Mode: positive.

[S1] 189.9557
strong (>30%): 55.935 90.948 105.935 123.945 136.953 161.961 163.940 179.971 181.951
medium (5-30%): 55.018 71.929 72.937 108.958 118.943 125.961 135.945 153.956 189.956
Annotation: Reads as inorganic or metal-containing ion. RT 6.7 min.

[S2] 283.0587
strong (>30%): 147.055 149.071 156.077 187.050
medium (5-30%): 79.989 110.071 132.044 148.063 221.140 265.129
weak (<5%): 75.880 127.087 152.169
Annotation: By mass alone: 156.077 C6H10N3O2+, 110.071 C5H8N3+. Often a marker: 110.071 (histidine immonium); isomers are possible. Formula candidates: C11H12ClN4O3+ (76% of fragment height). RT 6.7 min.

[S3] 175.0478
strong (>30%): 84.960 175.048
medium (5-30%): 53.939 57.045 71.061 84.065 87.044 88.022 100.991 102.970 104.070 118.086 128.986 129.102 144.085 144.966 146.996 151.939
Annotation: Ion formula probably C7H8N2NaO2+. This ion alone may not settle the call. RT 6.8 min.

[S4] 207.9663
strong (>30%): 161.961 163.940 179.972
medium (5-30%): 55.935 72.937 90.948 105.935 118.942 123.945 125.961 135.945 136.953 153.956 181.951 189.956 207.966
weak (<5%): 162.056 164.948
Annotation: Reads as inorganic or metal-containing ion. RT 6.8 min.

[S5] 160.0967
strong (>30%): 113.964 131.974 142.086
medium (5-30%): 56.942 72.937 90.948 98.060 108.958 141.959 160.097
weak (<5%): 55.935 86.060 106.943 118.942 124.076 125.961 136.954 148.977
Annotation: The ion is C7H14NO3+. A better scan would help confirm this. Much of the strong signal is not assigned to this ion. RT 6.8 min.

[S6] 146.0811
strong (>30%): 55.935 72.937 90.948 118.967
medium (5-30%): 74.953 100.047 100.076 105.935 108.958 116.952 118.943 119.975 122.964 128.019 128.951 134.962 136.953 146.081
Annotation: Ion formula probably C6H12NO3+. Much of the strong signal is not assigned to this ion. RT 6.8 min.

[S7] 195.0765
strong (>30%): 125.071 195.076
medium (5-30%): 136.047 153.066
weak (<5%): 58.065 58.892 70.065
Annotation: Tentatively O=C(O)CC1NC(=O)C2CCCN2C1=O or a related isomer (C9H12N2O4, [M+H-H2O]+). RT 6.8 min.
Ranked candidates for C9H12N2O4 [M+H-H2O]+: 0.58 O=C(O)CC1NC(=O)C2CCCN2C1=O; 0.42 other
Annotated peaks: 58.065 C3H8N+ (loss of C6H3NO3); 70.065 C4H8N+ (loss of C5H3NO3); 125.071 C6H9N2O+ (loss of C3H2O2); 153.066 C7H9N2O2+ (loss of C2H2O); 195.076 C9H11N2O3+ (precursor)

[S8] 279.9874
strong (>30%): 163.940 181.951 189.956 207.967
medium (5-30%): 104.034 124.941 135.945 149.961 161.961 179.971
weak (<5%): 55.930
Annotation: Reads as inorganic or metal-containing ion. RT 6.8 min.

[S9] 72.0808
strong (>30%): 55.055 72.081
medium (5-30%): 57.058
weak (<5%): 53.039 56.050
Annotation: Likely formula C4H9N ([M+H]+, ion C4H10N+). RT 6.8 min.
Ranked candidates: 0.38 Pyrrolidine, C1CCNC1 as [M+H]+; 0.05 1-amino-2-methylpropan-2-ol, CC(C)(O)CN as [M+H-H2O]+; 0.57 other
Annotated peaks: 55.055 C4H7+ (loss of NH3); 72.081 C4H10N+ (precursor)

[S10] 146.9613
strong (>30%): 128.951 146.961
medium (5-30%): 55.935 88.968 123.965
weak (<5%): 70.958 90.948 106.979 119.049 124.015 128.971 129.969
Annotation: Reads as inorganic or metal-containing ion. RT 6.8 min.

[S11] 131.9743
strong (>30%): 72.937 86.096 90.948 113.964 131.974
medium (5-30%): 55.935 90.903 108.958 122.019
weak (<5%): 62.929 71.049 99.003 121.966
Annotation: Reads as iron adduct ion (FeC2H6NO2+). RT 6.8 min.

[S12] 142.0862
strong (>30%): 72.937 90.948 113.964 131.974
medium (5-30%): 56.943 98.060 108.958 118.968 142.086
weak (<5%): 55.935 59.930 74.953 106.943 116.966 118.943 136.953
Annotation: The ion is C7H12NO2+. A better scan would help confirm this. Much of the strong signal is not assigned to this ion. RT 6.8 min.

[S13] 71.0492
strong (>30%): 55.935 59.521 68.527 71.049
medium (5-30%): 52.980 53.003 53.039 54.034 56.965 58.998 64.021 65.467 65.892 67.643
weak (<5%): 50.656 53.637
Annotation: The ion is C4H7O+. This ion alone may not settle the call. Much of the strong signal is not assigned to this ion. RT 6.8 min.

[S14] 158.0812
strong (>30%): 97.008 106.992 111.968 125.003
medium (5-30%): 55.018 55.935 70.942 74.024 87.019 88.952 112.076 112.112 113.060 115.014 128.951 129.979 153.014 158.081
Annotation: Ion formula probably C7H12NO3+. Much of the strong signal is not assigned to this ion. RT 6.8 min.

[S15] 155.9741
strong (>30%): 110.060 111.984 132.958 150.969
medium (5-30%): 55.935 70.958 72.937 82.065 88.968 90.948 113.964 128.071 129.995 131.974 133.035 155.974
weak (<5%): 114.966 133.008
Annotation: Reads as inorganic or metal-containing ion. RT 6.8 min.

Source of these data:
Organism: Homo sapiens
This injection: method: LC-MS/MS positive, data-dependent MS2 setting IE1; material: serum (reference material SRM 971)
Dataset: Metabolomic Profiling of Biological Reference Materials using a Multi-Platform High Resolution Mass Spectrometric Approach
Keywords: Metabolomics, Biofluid
MassIVE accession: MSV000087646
